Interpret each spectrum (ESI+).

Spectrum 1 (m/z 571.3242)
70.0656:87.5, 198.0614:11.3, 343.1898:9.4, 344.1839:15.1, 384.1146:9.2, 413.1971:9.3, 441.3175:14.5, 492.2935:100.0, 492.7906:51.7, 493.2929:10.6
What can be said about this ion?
Fragments with one fitting formula: 70.0656 C4H8N+.

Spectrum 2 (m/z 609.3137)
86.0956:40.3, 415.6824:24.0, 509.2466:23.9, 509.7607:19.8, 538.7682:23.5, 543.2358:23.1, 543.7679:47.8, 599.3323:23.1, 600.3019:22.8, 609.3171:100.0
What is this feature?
Fragments with one fitting formula: 86.0956 C5H12N+.

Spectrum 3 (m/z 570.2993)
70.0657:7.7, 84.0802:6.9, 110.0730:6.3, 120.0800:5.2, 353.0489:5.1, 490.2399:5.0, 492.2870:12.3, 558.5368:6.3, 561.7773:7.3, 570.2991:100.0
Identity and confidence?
Fragments with one fitting formula: 84.0802 C5H10N+, 70.0657 C4H8N+.

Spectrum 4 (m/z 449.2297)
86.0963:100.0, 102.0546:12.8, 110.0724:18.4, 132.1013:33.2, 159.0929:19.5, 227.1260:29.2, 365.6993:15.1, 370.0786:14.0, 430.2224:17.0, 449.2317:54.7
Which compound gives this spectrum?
Fragments with one fitting formula: 102.0546 C4H8NO2+, 86.0963 C5H12N+.

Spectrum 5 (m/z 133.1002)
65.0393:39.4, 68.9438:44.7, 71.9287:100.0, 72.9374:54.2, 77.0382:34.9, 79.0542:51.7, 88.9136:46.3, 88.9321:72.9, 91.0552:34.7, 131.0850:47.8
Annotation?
Best ion formula, uncertain: C10H13+. The call may need more than this one scan. Some main peaks are unassigned, so the spectrum may be mixed.

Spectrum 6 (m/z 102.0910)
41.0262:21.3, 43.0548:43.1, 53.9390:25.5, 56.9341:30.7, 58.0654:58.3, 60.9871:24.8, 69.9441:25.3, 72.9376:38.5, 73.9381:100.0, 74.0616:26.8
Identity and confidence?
Best ion formula, uncertain: C5H12NO+. Some main peaks are unassigned, so the spectrum may be mixed.

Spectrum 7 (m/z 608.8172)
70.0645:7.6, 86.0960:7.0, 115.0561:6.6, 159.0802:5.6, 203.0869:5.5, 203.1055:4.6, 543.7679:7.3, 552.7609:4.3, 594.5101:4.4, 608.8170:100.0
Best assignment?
Fragments with one fitting formula: 86.0960 C5H12N+, 70.0645 C4H8N+.

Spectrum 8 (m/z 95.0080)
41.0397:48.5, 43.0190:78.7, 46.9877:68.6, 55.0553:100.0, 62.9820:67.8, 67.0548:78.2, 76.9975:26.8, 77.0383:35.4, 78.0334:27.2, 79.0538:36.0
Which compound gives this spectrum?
Neutral losses: H2O to 76.9975, CH4O to 62.9820.

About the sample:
Sample origin: Homo sapiens
Instrument: 6545 Q-TOF LC/MS
Dataset: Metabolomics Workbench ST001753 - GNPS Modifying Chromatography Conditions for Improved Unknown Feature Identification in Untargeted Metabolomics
Keywords: GNPS
